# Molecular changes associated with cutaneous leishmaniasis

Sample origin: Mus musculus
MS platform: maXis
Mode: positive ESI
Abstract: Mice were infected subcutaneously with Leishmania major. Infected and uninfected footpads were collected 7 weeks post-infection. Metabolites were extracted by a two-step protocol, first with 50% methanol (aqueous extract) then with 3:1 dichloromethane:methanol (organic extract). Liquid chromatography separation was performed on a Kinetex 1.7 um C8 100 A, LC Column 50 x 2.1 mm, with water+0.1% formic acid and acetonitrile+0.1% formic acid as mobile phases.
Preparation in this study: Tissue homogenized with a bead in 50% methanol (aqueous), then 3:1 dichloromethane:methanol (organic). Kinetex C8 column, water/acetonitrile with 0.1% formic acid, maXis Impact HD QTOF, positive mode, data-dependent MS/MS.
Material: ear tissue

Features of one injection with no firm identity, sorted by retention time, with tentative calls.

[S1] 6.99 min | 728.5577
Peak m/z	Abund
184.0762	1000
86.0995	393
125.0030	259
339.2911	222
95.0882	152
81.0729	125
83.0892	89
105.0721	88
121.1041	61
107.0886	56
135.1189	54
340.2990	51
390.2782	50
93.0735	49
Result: Best ion formula, uncertain: C41H79NO7P+. This scan alone may not settle the call. Estimated probability 0.74.
Annotated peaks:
  184.0762 C12H10NO+
  339.2911 C21H39O3+
  340.2990 C24H38N+

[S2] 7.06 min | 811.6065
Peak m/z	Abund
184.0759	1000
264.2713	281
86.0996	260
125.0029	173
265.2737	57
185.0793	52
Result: A weak lead: PC 38:4, C46H84NO8P, [M+H]+. The selected precursor is its M+1 isotope peak. Estimated probability 0.52.

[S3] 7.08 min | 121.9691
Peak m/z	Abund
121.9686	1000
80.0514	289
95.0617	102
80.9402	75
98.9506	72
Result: Probably not a sample metabolite as such: iron adduct ion, FeC4H4N+. This scan alone may not settle the call. Estimated probability 0.94.

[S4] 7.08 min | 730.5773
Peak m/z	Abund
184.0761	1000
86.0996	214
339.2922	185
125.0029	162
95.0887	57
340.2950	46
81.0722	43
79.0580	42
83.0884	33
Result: Composition C41H81NO7P+; not identified further. This scan alone may not settle the call. Estimated probability 0.97.
Annotated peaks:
  184.0761 C12H10NO+

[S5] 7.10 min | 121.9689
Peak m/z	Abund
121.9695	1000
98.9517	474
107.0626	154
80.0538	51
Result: Probably not a sample metabolite as such: iron adduct ion, FeC4H4N+. This scan alone may not settle the call. Estimated probability 0.94.

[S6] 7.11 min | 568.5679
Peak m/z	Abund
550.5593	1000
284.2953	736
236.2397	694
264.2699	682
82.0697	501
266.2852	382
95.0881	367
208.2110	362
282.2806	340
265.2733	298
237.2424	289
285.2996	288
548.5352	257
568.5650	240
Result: Composition C36H74NO3+; not identified further. This scan alone may not settle the call.

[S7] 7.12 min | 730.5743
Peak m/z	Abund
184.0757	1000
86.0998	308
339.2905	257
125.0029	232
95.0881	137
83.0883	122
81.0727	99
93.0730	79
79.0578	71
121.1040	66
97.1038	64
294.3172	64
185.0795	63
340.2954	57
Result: C41H81NO7P+; most likely C41H80NO7P as [M+H]+. No structure assigned. This scan alone may not settle the call. Estimated probability 0.72.
Annotated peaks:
  184.0757 C12H10NO+
  294.3172 C20H40N+
  339.2905 C21H39O3+

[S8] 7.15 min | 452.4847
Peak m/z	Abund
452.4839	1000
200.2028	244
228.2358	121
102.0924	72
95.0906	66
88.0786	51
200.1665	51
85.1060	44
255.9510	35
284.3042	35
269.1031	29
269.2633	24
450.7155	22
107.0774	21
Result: C30H62NO+; most likely C30H61NO as [M+H]+. No structure assigned.

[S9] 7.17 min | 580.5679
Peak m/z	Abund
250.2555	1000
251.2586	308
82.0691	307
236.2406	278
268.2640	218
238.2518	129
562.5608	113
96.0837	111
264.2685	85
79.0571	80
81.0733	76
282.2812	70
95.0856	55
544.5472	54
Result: Mass differences fit H2O to 562.5608. Small ions: 95.0856 C7H11+. Formula: undetermined. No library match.

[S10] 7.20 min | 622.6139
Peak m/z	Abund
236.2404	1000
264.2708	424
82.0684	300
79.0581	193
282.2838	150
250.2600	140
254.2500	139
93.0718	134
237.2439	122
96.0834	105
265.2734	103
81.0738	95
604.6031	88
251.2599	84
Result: Formula: undetermined. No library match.

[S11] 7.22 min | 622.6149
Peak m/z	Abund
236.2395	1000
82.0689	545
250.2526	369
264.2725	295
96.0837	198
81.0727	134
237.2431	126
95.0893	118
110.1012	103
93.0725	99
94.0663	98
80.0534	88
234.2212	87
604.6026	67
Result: A weak lead: Cer 40:1;O2, C40H79NO3, [M+H]+.

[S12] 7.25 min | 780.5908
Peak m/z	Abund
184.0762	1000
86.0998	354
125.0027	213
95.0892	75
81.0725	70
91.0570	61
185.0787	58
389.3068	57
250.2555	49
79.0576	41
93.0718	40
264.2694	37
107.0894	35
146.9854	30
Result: Best ion formula, uncertain: C45H83NO7P+. Likely class: Glycerophospholipids. Estimated probability 0.88.
Annotated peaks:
  184.0762 C12H10NO+
  389.3068 C25H41O3+

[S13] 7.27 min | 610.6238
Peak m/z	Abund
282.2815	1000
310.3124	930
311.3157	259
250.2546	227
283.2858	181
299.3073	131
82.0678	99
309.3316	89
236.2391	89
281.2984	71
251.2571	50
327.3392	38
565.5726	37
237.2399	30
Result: Best ion formula, uncertain: C38H80N3O2+. This ion alone may not settle the call. Estimated probability 0.61.
Annotated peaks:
  236.2391 C16H30N+
  250.2546 C17H32N+
  282.2815 C18H36NO+
  299.3073 C18H39N2O+
  310.3124 C20H40NO+

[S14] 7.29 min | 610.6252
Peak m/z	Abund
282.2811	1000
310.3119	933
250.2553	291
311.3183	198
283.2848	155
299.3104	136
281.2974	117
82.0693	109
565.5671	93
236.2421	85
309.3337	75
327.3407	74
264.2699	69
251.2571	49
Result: Best ion formula, uncertain: C38H80N3O2+. This ion alone may not settle the call. Estimated probability 0.72.
Annotated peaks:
  250.2553 C17H32N+
  264.2699 C18H34N+
  281.2974 C18H37N2+
  282.2811 C18H36NO+
  310.3119 C20H40NO+
  565.5671 C36H73N2O2+ (loss of C2H7N)

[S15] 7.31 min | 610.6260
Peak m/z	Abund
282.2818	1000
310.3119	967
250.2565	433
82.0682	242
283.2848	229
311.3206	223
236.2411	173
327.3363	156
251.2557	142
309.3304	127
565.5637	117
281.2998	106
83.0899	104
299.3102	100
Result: Best ion formula, uncertain: C38H80N3O2+. This ion alone may not settle the call. Estimated probability 0.70.
Annotated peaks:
  282.2818 C18H36NO+
  310.3119 C20H40NO+
  327.3363 C20H43N2O+
  565.5637 C36H73N2O2+ (loss of C2H7N)
